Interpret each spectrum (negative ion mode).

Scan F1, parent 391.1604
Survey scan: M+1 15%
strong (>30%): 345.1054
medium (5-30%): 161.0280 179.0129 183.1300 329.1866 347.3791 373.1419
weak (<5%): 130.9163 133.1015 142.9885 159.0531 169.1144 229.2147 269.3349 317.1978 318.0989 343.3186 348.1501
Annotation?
Ion formula probably C17H27O10-. This ion alone may not settle the call. Some main peaks are unassigned, so the spectrum may be mixed. It comes off at 30.0 min. CE 35.

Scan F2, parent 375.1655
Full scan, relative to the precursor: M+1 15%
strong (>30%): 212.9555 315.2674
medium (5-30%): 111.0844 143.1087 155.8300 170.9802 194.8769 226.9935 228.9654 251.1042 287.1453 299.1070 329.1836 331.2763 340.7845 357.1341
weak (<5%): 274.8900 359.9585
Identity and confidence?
Ion formula probably C17H27O9-. Some main peaks are unassigned, so the spectrum may be mixed. It comes off at 30.0 min. CE 35.

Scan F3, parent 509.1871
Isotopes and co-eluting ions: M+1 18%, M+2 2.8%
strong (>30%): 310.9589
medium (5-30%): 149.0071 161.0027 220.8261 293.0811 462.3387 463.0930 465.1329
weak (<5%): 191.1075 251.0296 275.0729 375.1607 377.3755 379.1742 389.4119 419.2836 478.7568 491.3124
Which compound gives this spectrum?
Ion formula probably C21H33O14-. This ion alone may not settle the call. Some main peaks are unassigned, so the spectrum may be mixed. It comes off at 29.9 min. CE 35.

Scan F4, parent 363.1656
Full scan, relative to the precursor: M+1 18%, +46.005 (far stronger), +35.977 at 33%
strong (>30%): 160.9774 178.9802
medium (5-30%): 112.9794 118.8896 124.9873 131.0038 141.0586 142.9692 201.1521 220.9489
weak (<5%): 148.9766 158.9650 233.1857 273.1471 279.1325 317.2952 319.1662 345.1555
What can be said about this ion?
Ion formula probably C16H27O9-. This ion alone may not settle the call. Some main peaks are unassigned, so the spectrum may be mixed. It comes off at 29.6 min. CE 35.

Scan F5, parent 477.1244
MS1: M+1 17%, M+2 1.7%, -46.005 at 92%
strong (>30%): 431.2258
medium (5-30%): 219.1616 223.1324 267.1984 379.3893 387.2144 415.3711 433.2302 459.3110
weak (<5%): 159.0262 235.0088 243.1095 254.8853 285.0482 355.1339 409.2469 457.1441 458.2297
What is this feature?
Ion formula probably C19H25O14-. Some main peaks are unassigned, so the spectrum may be mixed. It comes off at 30.0 min. CE 35.

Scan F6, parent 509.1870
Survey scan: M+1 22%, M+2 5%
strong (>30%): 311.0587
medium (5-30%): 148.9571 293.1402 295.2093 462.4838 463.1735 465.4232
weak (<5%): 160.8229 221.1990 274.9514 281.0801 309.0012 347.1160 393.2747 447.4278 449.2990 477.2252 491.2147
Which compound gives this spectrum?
Ion formula probably C21H33O14-. This ion alone may not settle the call. Some main peaks are unassigned, so the spectrum may be mixed. It comes off at 30.0 min. CE 35.

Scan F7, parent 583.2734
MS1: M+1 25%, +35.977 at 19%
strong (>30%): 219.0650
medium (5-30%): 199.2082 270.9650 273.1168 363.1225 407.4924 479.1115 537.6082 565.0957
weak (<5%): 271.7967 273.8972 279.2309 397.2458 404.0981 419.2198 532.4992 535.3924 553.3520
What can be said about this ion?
Candidate ion formulas, none certain: C23H44N4O11P- (50% of fragment height). It comes off at 29.6 min. CE 35.

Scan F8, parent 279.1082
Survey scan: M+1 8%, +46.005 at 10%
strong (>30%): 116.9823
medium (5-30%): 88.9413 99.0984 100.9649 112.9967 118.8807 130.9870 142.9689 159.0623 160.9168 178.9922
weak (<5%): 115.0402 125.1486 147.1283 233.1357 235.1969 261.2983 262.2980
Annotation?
Candidate ion formulas, none certain: C11H19O8- (22% of fragment height). It comes off at 30.0 min. CE 35.

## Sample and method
Listed for the study as a whole: Petroselinum crispum, blank sample
Instrument: LTQ-FT (Thermo Fisher Scientific)
Sample metadata: organism: Petroselinum crispum; cultivar: Paramount; tissue: shoot; treatment: cultivation shelf grown, 15N labeled
Dataset: LC-MS analysis of parsley
